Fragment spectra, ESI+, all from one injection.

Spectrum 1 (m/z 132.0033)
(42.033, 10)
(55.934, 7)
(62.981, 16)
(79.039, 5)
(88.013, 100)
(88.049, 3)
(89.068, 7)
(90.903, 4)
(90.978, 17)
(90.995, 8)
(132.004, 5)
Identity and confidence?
Likely inorganic or metal-containing ion. A better scan would help confirm this. Confidence 0.78. Eluted at 5.2 min.

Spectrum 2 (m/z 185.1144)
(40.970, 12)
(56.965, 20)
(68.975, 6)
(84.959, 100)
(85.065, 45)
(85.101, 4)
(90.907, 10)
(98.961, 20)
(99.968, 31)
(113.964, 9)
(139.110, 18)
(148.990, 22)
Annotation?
Likely inorganic or metal-containing ion. A better scan would help confirm this. Confidence 0.78. Eluted at 5.2 min.

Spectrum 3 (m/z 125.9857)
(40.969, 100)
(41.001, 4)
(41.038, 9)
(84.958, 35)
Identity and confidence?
Likely inorganic or metal-containing ion. Confidence 0.65. Eluted at 5.2 min.

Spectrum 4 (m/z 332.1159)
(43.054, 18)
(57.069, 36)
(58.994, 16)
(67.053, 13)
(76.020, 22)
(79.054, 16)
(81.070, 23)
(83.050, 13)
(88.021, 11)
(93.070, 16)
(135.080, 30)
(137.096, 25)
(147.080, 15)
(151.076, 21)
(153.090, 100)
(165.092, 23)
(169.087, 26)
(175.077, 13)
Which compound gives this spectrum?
C14H22NO6S+; most likely C14H21NO6S as [M+H]+. No structure assigned. Confidence 0.86. Eluted at 5.2 min.
Assigned peaks: 175.077 = C8H15O2S+ loss of C6H7NO4 | 169.087 = C12H11N+• | 153.090 = C9H13O2+ loss of C5H9NO4S | 151.076 = C9H11O2+ loss of C5H11NO4S | 147.080 = C10H11O+ loss of C4H11NO5S | 137.096 = C9H13O+ loss of C5H9NO5S | 135.080 = C9H11O+ loss of C5H11NO5S | 93.070 = C7H9+ | 88.021 = C3H6NS+ | 83.050 = C5H7O+ | 81.070 = C6H9+ | 79.054 = C6H7+ | 76.020 = C2H6NS+ | 58.994 = C2H3S+ | 57.069 = C4H9+ | 43.054 = C3H7+

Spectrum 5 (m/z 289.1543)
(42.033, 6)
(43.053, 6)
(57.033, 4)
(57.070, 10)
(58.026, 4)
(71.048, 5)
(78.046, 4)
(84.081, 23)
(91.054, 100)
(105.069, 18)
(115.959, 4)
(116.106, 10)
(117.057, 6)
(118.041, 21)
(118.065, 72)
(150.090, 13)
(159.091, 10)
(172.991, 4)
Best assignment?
C16H21N2O3+; most likely C16H20N2O3 as [M+H]+. No structure assigned. Confidence 0.81. Eluted at 5.3 min.
Assigned peaks: 159.091 = C10H11N2+ loss of C6H10O3 | 150.090 = C9H12NO+ loss of C7H9NO2 | 118.065 = C8H8N+ loss of C8H13NO3 | 118.041 = C8H6O+• | 116.106 = C6H14NO+ loss of C10H7NO2 | 105.069 = C8H9+ loss of C8H12N2O3 | 91.054 = C7H7+ loss of C9H14N2O3 | 84.081 = C5H10N+ | 71.048 = C4H7O+ | 57.070 = C4H9+ | 43.053 = C3H7+ | 42.033 = C2H4N+

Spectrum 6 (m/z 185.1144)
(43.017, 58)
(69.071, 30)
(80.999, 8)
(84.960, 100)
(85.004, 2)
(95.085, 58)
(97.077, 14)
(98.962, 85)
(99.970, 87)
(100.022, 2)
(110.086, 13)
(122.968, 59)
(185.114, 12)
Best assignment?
Likely inorganic or metal-containing ion. A better scan would help confirm this. Confidence 0.78. Eluted at 5.1 min.

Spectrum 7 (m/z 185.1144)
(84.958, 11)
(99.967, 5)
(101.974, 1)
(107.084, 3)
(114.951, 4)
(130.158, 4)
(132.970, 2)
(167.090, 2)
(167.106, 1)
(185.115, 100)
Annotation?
Likely inorganic or metal-containing ion. A better scan would help confirm this. Confidence 0.78. Eluted at 5.2 min.

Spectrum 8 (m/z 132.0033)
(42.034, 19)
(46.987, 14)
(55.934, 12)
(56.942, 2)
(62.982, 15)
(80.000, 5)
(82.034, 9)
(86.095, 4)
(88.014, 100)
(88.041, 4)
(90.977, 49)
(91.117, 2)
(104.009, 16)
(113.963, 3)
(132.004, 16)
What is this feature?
Likely inorganic or metal-containing ion. A better scan would help confirm this. Confidence 0.78. Eluted at 5.1 min.

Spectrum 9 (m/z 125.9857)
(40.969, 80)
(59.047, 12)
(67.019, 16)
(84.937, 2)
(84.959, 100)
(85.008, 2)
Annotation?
Likely inorganic or metal-containing ion. Confidence 0.80. Eluted at 5.2 min.

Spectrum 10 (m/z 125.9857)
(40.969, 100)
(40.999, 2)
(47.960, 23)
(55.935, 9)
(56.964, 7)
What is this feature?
Likely inorganic or metal-containing ion. Confidence 0.80. Eluted at 5.2 min.

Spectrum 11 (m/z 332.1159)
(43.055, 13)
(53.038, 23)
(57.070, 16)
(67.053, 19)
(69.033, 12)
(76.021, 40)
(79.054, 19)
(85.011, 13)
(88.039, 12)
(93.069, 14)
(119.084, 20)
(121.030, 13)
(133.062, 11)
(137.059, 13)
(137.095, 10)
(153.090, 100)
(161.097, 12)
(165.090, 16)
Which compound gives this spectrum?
Tentative composition C14H22NO6S+. Confidence 0.53. Eluted at 5.2 min.
Assigned peaks: 165.090 = C10H13O2+ loss of C4H9NO4S | 153.090 = C9H13O2+ loss of C5H9NO4S | 137.095 = C9H13O+ loss of C5H9NO5S | 137.059 = C8H9O2+ loss of C6H13NO4S | 119.084 = C9H11+ | 93.069 = C7H9+ | 88.039 = C3H6NO2+ | 85.011 = C4H5S+ | 79.054 = C6H7+ | 76.021 = C2H6NS+ | 69.033 = C4H5O+ | 57.070 = C4H9+ | 53.038 = C4H5+ | 43.055 = C3H7+
Candidates for C14H21NO6S [M+H]+, with the chance of each: tert-butyl (4-propan-2-yl-3-sulfamoyloxyphenyl) carbonate, CC(C)c1ccc(OC(=O)OC(C)(C)C)cc1OS(N)(=O)=O: 10% | none of these: 90%

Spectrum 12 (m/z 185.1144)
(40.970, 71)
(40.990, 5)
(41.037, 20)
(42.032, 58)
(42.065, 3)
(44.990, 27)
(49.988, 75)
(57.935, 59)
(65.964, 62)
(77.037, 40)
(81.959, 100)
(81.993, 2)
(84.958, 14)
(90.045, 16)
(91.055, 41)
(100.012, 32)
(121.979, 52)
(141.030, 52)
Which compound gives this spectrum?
Likely inorganic or metal-containing ion. A better scan would help confirm this. Confidence 0.78. Eluted at 5.3 min.

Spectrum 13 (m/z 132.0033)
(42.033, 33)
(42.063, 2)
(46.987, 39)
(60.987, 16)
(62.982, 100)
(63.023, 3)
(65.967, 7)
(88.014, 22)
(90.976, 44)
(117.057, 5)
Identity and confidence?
Likely inorganic or metal-containing ion. Confidence 0.80. Eluted at 5.2 min.

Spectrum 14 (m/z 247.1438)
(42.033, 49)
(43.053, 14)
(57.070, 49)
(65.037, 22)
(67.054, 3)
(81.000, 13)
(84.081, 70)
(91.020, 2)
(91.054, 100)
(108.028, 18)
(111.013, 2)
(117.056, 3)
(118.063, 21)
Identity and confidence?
The ion is C14H19N2O2+. A better scan would help confirm this. Confidence 0.98. Eluted at 5.2 min.
Assigned peaks: 91.054 = C7H7+ loss of C7H12N2O2 | 84.081 = C5H10N+ loss of C9H9NO2 | 57.070 = C4H9+ loss of C10H10N2O2

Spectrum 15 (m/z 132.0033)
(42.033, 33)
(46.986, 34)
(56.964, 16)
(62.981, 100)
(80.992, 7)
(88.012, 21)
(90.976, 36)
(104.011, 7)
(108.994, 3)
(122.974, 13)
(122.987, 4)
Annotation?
Likely inorganic or metal-containing ion. Confidence 0.80. Eluted at 5.1 min.

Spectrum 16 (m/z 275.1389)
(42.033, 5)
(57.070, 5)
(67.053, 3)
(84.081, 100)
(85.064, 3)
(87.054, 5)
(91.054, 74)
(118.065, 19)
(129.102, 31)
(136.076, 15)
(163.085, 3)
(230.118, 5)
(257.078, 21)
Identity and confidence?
Tentative composition C15H19N2O3+. Confidence 0.59. Eluted at 5.3 min.
Assigned peaks: 136.076 = C8H10NO+ loss of C7H9NO2 | 129.102 = C6H13N2O+ loss of C9H6O2 | 118.065 = C8H8N+ loss of C7H11NO3 | 91.054 = C7H7+ loss of C8H12N2O3 | 87.054 = C3H7N2O+ loss of C12H12O2 | 84.081 = C5H10N+ loss of C10H9NO3 | 57.070 = C4H9+ | 42.033 = C2H4N+

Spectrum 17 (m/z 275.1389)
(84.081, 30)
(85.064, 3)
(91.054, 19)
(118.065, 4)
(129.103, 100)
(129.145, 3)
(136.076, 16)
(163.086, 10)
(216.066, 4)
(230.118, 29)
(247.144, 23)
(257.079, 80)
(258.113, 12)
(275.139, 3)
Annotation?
Tentative composition C15H19N2O3+. Confidence 0.58. Eluted at 5.3 min.
Assigned peaks: 275.139 = C15H19N2O3+ precursor | 258.113 = C15H16NO3+ loss of NH3 | 247.144 = C14H19N2O2+ loss of CO | 230.118 = C14H16NO2+ loss of CH3NO | 163.086 = C9H11N2O+ loss of C6H8O2 | 129.103 = C6H13N2O+ loss of C9H6O2 | 91.054 = C7H7+ loss of C8H12N2O3 | 84.081 = C5H10N+ loss of C10H9NO3

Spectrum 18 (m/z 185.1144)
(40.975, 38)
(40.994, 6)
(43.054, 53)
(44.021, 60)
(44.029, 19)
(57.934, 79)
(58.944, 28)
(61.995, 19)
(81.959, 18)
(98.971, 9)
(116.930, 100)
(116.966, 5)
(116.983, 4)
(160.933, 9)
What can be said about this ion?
Likely inorganic or metal-containing ion. A better scan would help confirm this. Confidence 0.78. Eluted at 5.2 min.

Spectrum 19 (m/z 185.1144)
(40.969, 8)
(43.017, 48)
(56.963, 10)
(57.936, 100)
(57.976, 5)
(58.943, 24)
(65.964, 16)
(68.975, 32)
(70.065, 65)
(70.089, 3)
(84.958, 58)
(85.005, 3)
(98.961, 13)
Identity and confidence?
Likely inorganic or metal-containing ion. A better scan would help confirm this. Confidence 0.78. Eluted at 5.1 min.

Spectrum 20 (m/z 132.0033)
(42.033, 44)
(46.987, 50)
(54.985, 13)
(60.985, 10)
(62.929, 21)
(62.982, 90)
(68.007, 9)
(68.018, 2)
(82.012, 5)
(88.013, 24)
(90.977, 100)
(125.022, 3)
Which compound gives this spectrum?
Likely inorganic or metal-containing ion. Confidence 0.80. Eluted at 5.2 min.

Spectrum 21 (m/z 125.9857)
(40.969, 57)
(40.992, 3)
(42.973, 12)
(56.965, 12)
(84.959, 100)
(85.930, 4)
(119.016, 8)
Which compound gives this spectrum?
Likely inorganic or metal-containing ion. Confidence 0.80. Eluted at 5.1 min.

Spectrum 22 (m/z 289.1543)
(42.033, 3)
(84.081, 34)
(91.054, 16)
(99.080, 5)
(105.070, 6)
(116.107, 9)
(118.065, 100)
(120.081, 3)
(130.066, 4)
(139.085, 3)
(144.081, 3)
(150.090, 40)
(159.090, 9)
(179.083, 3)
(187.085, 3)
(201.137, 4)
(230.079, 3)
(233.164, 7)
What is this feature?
C16H21N2O3+; most likely C16H20N2O3 as [M+H]+. No structure assigned. Confidence 0.77. Eluted at 5.3 min.
Assigned peaks: 233.164 = C14H21N2O+ loss of C2O2 | 159.090 = C10H11N2+ loss of C6H10O3 | 150.090 = C9H12NO+ loss of C7H9NO2 | 118.065 = C8H8N+ loss of C8H13NO3 | 116.107 = C6H14NO+ loss of C10H7NO2 | 105.070 = C8H9+ loss of C8H12N2O3 | 99.080 = C6H11O+ loss of C10H10N2O2 | 91.054 = C7H7+ loss of C9H14N2O3 | 84.081 = C5H10N+

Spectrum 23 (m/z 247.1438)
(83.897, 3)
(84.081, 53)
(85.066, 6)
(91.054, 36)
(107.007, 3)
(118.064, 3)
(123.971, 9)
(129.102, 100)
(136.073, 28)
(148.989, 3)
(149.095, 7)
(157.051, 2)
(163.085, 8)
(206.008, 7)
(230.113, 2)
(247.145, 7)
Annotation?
The ion is C14H19N2O2+. A better scan would help confirm this. Confidence 0.97. Eluted at 5.2 min.
Assigned peaks: 247.145 = C14H19N2O2+ precursor | 163.085 = C9H11N2O+ loss of C5H8O | 149.095 = C10H13O+ loss of C4H6N2O | 129.102 = C6H13N2O+ loss of C8H6O | 91.054 = C7H7+ loss of C7H12N2O2 | 84.081 = C5H10N+ loss of C9H9NO2

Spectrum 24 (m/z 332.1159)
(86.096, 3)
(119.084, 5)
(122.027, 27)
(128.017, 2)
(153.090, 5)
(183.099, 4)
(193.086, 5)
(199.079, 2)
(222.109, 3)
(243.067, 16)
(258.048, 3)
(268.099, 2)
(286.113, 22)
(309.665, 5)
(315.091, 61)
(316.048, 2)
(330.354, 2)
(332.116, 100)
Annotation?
Tentative composition C14H22NO6S+. A better scan would help confirm this. Eluted at 5.2 min.

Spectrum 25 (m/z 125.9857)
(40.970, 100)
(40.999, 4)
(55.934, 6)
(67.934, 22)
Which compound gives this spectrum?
Likely inorganic or metal-containing ion. Confidence 0.80. Eluted at 5.1 min.

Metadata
Species: Aspergillus section Flavi
Instrument: Agilent Quadrupole Time-of-Flight LC/MS
Material: agar culture plugs
Time: 7 days
Extract: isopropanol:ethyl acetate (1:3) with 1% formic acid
Medium: Czapek yeast agar (CYA)
Title: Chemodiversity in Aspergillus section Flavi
